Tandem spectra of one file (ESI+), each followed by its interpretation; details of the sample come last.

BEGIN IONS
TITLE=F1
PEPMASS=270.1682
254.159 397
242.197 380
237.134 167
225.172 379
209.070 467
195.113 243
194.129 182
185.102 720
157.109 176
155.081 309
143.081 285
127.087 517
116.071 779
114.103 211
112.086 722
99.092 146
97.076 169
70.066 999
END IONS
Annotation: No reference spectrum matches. Formula: undetermined. By mass alone: 116.071 C5H10NO2+, 99.092 C5H11N2+, 97.076 C5H9N2+, 70.066 C4H8N+. Often a marker: 70.066 (proline immonium); isomers are possible. RT = 2.4 min

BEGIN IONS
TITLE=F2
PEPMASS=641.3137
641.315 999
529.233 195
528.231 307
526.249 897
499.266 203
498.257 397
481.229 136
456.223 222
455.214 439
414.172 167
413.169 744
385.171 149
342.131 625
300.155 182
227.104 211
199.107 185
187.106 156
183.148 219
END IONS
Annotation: C28H45N6O11+; most likely C28H44N6O11 as [M+H]+. No structure assigned. Confidence 0.77. RT = 2.5 min.
Ranked candidates for C28H44N6O11 [M+H]+: 0.12 CCC(C)C(N)C(=O)N1CCCC1C(=O)NC(CCC(=O)O)C(=O)NC(CC(=O)O)C(=O)NC(C)C(=O)N1CCCC1C(=O)O (in silico) | 0.88 none of these
Assigned peaks: 199.107 C9H15N2O3+ | 300.155 C13H22N3O5+ | 413.169 C17H25N4O8+ | 456.223 C22H34NO9+ (loss of C6H11N5O2) | 526.249 C23H36N5O9+ (loss of C5H9NO2) | 529.233 C26H33N4O8+ (loss of C2H12N2O3) | 641.315 C28H45N6O11+ (precursor)

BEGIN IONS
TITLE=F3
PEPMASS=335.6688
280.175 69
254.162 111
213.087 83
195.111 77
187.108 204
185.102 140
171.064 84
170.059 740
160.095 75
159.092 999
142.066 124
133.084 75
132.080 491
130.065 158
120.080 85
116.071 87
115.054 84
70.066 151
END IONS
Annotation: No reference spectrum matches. Formula: undetermined. By mass alone: 130.065 C9H8N+, 116.071 C5H10NO2+, 115.054 C9H7+, 70.066 C4H8N+. Often a marker: 130.065 (indole methylene), 70.066 (proline immonium); isomers are possible. RT = 2.5 min

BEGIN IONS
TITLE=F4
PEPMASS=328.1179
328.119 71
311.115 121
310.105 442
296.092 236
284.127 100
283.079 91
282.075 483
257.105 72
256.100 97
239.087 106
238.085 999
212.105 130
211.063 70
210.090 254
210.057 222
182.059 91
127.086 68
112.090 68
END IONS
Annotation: C18H18NO5+; most likely C18H17NO5 as [M+H]+. No structure assigned. Confidence 0.87. RT = 2.5 min.
Assigned peaks: 182.059 C12H8NO+ (loss of C6H10O4) | 210.057 C13H8NO2+ (loss of C5H10O3) | 210.090 C14H12NO+ (loss of C4H6O4) | 238.085 C15H12NO2+ (loss of C3H6O3) | 282.075 C16H12NO4+ (loss of C2H6O) | 284.127 C17H18NO3+ (loss of CO2) | 296.092 C17H14NO4+ (loss of CH4O) | 310.105 C18H16NO4+ (loss of H2O) | 328.119 C18H18NO5+ (precursor)

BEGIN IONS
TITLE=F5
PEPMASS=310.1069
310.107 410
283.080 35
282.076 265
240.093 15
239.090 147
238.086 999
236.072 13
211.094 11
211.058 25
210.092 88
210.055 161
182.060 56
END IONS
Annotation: Tentative composition C18H16NO4+. Confidence 0.58. RT = 2.6 min.
Assigned peaks: 182.060 C12H8NO+ (loss of C6H8O3) | 210.055 C13H8NO2+ (loss of C5H8O2) | 210.092 C14H12NO+ (loss of C4H4O3) | 238.086 C15H12NO2+ (loss of C3H4O2) | 282.076 C16H12NO4+ (loss of C2H4) | 310.107 C18H16NO4+ (precursor)

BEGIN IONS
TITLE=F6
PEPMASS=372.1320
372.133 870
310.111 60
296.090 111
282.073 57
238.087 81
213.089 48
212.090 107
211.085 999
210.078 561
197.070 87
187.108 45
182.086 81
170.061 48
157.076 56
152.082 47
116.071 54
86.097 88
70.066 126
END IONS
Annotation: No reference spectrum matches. Formula: undetermined. Losses from the precursor: C6H10O5 to 210.078. By mass alone: 116.071 C5H10NO2+, 86.097 C5H12N+, 70.066 C4H8N+. RT = 2.6 min

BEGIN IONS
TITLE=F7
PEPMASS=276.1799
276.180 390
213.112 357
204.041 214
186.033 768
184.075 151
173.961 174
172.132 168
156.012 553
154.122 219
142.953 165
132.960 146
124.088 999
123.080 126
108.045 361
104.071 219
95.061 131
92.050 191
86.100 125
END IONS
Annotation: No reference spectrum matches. Formula: undetermined. By mass alone: 104.071 C4H10NO2+, 95.061 C5H7N2+, 92.050 C6H6N+. RT = 2.6 min

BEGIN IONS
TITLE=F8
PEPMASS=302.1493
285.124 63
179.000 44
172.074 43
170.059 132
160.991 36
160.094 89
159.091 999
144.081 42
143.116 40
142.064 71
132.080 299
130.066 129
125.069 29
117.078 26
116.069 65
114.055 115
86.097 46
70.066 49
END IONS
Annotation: Likely trp-pro, NC(Cc1c[nH]c2ccccc12)C(=O)N1CCCC1C(=O)O or a close isomer (C16H19N3O3, [M+H]+). Likely class: Carboxylic acids and derivatives. Confidence 0.82. RT = 2.6 min.
Ranked candidates for C16H19N3O3 [M+H]+: 0.82 trp-pro, NC(Cc1c[nH]c2ccccc12)C(=O)N1CCCC1C(=O)O | 0.18 none of these
Assigned peaks: 70.066 C4H8N+ | 86.097 C5H12N+ | 114.055 C5H8NO2+ (loss of C11H12N2O) | 130.066 C9H8N+ (loss of C7H12N2O3) | 132.080 C9H10N+ (loss of C7H10N2O3) | 142.064 C10H8N+ (loss of C6H12N2O3) | 144.081 C10H10N+ (loss of C6H10N2O3) | 159.091 C10H11N2+ (loss of C6H9NO3) | 170.059 C11H8NO+ (loss of C5H12N2O2) | 285.124 C16H17N2O3+ (loss of NH3)

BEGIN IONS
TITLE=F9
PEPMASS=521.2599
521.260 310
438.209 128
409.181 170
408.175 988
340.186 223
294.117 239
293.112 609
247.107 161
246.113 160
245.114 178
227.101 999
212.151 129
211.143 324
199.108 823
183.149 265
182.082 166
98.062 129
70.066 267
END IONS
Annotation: C25H37N4O8+; most likely C25H36N4O8 as [M+H]+. No structure assigned. Confidence 0.90. RT = 2.6 min.
Ranked candidates for C25H36N4O8 [M+H]+: 0.13 CCC(C)C(N)C(=O)N1CCCC1C(=O)NC(CCC(=O)O)C(=O)NC(Cc1ccc(O)cc1)C(=O)O (in silico) | 0.05 CC(C)CC(N)C(=O)N1CCCC1C(=O)NC(CCC(=O)O)C(=O)NC(Cc1ccc(O)cc1)C(=O)O (in silico) | 0.82 none of these
Assigned peaks: 70.066 C4H8N+ | 182.082 C9H12NO3+ | 183.149 C10H19N2O+ | 199.108 C9H15N2O3+ | 211.143 C11H19N2O2+ | 227.101 C10H15N2O4+ | 245.114 C10H17N2O5+ | 246.113 C14H16NO3+ | 247.107 C13H15N2O3+ | 293.112 C14H17N2O5+ | 340.186 C16H26N3O5+ (loss of C9H11NO3) | 408.175 C19H26N3O7+ (loss of C6H11NO) | 438.209 C22H32NO8+ (loss of C3H5N3) | 521.260 C25H37N4O8+ (precursor)

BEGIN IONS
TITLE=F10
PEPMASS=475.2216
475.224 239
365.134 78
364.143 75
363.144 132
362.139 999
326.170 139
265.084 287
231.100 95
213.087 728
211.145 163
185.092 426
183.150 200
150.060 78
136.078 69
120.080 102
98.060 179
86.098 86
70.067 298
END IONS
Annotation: C20H35N4O7S+; most likely C20H34N4O7S as [M+H]+. No structure assigned. Confidence 0.86. RT = 2.7 min.
Ranked candidates for C20H34N4O7S [M+H]+: 0.08 CCC(C)C(N)C(=O)N1CCCC1C(=O)NC(CC(=O)O)C(=O)NC(CCSC)C(=O)O (in silico) | 0.03 CSCCC(NC(=O)C(CC(=O)O)NC(=O)C1CCCN1C(=O)C(N)CC(C)C)C(=O)O (in silico) | 0.89 none of these
Assigned peaks: 98.060 C5H8NO+ | 120.080 C8H10N+ | 136.078 C5H14NOS+ | 183.150 C10H19N2O+ | 185.092 C8H13N2O3+ | 211.145 C11H19N2O2+ | 213.087 C9H13N2O4+ | 231.100 C14H15O3+ | 475.224 C20H35N4O7S+ (precursor)

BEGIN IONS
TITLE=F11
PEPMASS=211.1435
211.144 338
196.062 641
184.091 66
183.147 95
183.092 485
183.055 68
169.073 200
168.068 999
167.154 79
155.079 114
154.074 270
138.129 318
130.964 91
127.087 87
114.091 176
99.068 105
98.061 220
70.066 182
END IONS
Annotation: Ion formula C11H19N2O2+; adduct and structure open. RT = 2.8 min

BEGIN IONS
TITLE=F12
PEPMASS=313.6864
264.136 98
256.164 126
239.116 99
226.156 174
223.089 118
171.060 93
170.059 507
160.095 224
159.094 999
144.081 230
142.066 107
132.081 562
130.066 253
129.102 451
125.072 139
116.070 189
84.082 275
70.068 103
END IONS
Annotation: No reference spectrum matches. Formula: undetermined. By mass alone: 84.082 C5H10N+. Often a marker: 84.082 (lysine or pipecolate immonium); isomers are possible. RT = 2.9 min

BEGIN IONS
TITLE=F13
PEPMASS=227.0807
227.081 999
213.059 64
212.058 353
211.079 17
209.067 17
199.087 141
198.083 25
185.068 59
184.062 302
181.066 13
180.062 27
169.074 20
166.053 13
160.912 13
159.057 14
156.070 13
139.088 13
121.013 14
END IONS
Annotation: C13H11N2O2+; most likely C13H10N2O2 as [M+H]+. No structure assigned. A better scan would help confirm this. Confidence 0.79. RT = 2.9 min.
Assigned peaks: 199.087 C12H11N2O+ (loss of CO) | 227.081 C13H11N2O2+ (precursor)

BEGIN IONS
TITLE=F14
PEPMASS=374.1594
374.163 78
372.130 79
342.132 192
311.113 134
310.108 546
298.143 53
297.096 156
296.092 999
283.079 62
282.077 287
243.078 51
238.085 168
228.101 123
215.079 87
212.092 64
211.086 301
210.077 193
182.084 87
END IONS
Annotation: Tentative composition C20H24NO6+. Confidence 0.74. RT = 3.0 min.
Assigned peaks: 210.077 C10H12NO4+ (loss of C10H12O2) | 228.101 C14H14NO2+ (loss of C6H10O4) | 238.085 C15H12NO2+ (loss of C5H12O4) | 296.092 C17H14NO4+ (loss of C3H10O2) | 298.143 C18H20NO3+ (loss of C2H4O3) | 310.108 C18H16NO4+ (loss of C2H8O2) | 342.132 C19H20NO5+ (loss of CH4O) | 374.163 C20H24NO6+ (precursor)

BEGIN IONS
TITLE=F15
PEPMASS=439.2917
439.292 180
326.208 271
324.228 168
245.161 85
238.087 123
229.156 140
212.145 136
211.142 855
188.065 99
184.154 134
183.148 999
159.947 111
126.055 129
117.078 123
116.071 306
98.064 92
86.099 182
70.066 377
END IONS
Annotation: C22H39N4O5+; most likely C22H38N4O5 as [M+H]+. No structure assigned. Likely class: Polypeptides. A better scan would help confirm this. Confidence 0.93. RT = 3.0 min.
Ranked candidates for C22H38N4O5 [M+H]+: 0.06 CCC(C)C(N)C(=O)N1CCCC1C(=O)NC(CC(C)C)C(=O)N1CCCC1C(=O)O (in silico) | 0.06 CC(C)CC(N)C(=O)N1CCCC1C(=O)NC(CC(C)C)C(=O)N1CCCC1C(=O)O (in silico) | 0.04 CCC(C)C(NC(=O)C1CCCN1C(=O)C(N)CC(C)C)C(=O)N1CCCC1C(=O)O (in silico) | 0.84 none of these
Assigned peaks: 70.066 C4H8N+ | 116.071 C5H10NO2+ | 126.055 C6H8NO2+ | 183.148 C10H19N2O+ | 229.156 C11H21N2O3+ | 238.087 C15H12NO2+ | 245.161 C10H21N4O3+ (loss of C12H18O2) | 324.228 C17H30N3O3+ (loss of C5H9NO2) | 439.292 C22H39N4O5+ (precursor)

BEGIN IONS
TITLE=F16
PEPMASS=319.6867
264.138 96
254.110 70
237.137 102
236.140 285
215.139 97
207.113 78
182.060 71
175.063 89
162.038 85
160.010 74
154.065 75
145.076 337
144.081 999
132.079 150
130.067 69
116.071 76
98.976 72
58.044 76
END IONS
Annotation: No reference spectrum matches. Formula: undetermined. By mass alone: 116.071 C5H10NO2+. RT = 3.2 min

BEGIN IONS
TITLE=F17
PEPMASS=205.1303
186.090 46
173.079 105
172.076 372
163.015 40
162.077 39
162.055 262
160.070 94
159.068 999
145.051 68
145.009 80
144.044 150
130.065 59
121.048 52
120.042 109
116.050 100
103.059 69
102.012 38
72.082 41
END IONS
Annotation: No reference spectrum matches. Formula: undetermined. RT = 3.5 min

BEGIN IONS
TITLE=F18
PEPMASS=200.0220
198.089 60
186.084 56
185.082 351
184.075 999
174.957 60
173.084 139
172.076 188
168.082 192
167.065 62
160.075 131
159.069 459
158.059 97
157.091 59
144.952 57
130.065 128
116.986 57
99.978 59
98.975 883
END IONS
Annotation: Reads as inorganic or metal-containing ion. A better scan would help confirm this. Confidence 0.78. RT = 3.6 min

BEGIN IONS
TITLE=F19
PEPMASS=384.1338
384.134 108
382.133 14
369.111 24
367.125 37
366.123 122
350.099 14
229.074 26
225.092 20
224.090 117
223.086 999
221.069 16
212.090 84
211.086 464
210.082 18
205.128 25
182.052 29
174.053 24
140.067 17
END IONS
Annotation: C23H18N3O3+; most likely C23H17N3O3 as [M+H]+. No structure assigned. A better scan would help confirm this. Confidence 0.73. RT = 3.6 min.
Assigned peaks: 211.086 C13H11N2O+ (loss of C10H7NO2) | 223.086 C14H11N2O+ (loss of C9H7NO2) | 366.123 C23H16N3O2+ (loss of H2O) | 384.134 C23H18N3O3+ (precursor)

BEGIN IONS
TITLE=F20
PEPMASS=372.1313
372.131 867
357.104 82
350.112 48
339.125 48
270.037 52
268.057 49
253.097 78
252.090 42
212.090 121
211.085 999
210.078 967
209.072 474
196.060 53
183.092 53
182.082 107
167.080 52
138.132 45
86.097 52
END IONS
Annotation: Tentatively O=C(Nc1cccc(C(F)(F)F)c1)c1ccccc1NCc1ccncc1 (C20H16F3N3O, [M+H]+). A better scan would help confirm this. Confidence 0.57. RT = 3.6 min.
Ranked candidates for C20H16F3N3O [M+H]+: 0.57 O=C(Nc1cccc(C(F)(F)F)c1)c1ccccc1NCc1ccncc1 | 0.43 none of these
Assigned peaks: 86.097 C5H12N+ | 167.080 C6H10F3N2+ | 209.072 C13H9N2O+ (loss of C7H8F3N) | 211.085 C13H11N2O+ (loss of C7H6F3N) | 268.057 C16H8F2NO+ (loss of C4H9FN2) | 372.131 C20H17F3N3O+ (precursor)

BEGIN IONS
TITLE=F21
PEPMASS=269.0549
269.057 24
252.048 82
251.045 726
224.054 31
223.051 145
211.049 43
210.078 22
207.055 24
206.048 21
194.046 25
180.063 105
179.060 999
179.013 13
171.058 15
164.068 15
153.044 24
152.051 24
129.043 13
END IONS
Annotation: [M+H]+ of C14H8N2O4, probably Phenazine-1,6-dicarboxylic acid, O=C(O)c1cccc2nc3c(C(=O)O)cccc3nc12. Likely class: Diazanaphthalenes. Confidence 0.79. RT = 3.7 min.
Ranked candidates for C14H8N2O4 [M+H]+: 0.79 Phenazine-1,6-dicarboxylic acid, O=C(O)c1cccc2nc3c(C(=O)O)cccc3nc12 | 0.21 none of these
Assigned peaks: 179.060 C12H7N2+ (loss of C2H2O4) | 211.049 C12H7N2O2+ (loss of C2H2O2) | 223.051 C13H7N2O2+ (loss of CH2O2) | 269.057 C14H9N2O4+ (precursor)

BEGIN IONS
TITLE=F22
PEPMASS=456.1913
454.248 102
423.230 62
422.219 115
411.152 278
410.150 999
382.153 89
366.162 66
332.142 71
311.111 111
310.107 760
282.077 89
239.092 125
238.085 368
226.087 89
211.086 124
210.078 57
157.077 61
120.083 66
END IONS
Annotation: Tentative composition C24H27FN3O5+. A better scan would help confirm this. Confidence 0.72. RT = 3.8 min.
Assigned peaks: 120.083 C5H11FNO+ | 239.092 C12H15O5+ | 410.150 C22H21FN3O4+ (loss of C2H6O)

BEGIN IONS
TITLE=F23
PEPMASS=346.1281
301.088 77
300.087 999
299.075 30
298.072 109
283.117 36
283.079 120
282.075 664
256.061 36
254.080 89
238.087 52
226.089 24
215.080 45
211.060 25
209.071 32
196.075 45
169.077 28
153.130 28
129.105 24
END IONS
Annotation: C18H20NO6+; most likely C18H19NO6 as [M+H]+. No structure assigned. Confidence 0.83. RT = 3.8 min.
Assigned peaks: 196.075 C13H10NO+ (loss of C5H10O5) | 238.087 C15H12NO2+ (loss of C3H8O4) | 254.080 C15H12NO3+ (loss of C3H8O3) | 282.075 C16H12NO4+ (loss of C2H8O2) | 298.072 C16H12NO5+ (loss of C2H8O) | 300.087 C16H14NO5+ (loss of C2H6O)

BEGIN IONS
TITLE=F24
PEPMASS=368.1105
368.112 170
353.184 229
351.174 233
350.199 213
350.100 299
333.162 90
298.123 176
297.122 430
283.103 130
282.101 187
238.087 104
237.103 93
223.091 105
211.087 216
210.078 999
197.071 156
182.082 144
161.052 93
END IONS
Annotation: Tentative composition C18H19NNaO6+. A better scan would help confirm this. RT = 3.9 min

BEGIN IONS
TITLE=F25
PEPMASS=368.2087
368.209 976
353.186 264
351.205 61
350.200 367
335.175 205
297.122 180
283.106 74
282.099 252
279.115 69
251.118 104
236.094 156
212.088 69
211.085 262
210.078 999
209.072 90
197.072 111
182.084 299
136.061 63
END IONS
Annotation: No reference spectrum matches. Tentative formulas, best first: C19H31ClN3O2+, score 0.22; C16H34NO6S+, score 0.18. Losses from the precursor: H2O to 350.200. RT = 4.0 min

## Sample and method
Sample origin: Pseudomonas aeruginosa
Acquired on: impact
Time: 72 h
Porcine gastric mucin % w/v: 0.5
Medium: Romling artificial sputum medium
Strain: PAO1
Setting: static 24-well plate, 37 C
Data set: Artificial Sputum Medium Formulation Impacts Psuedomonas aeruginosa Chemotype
